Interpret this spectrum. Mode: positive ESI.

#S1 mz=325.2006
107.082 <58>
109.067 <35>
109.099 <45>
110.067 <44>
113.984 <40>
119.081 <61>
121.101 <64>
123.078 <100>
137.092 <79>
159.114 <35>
Tentative composition C18H29O5+. Much of the strong signal is not assigned to this ion. Elutes at 31.0 min.

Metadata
Listed for the study as a whole: rat, mouse
Mass spectrometer: 6530 QTOF/MS
Preparation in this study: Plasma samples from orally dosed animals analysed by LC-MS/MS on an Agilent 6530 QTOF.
Sample metadata: material: plasma; time: 1 h
Study: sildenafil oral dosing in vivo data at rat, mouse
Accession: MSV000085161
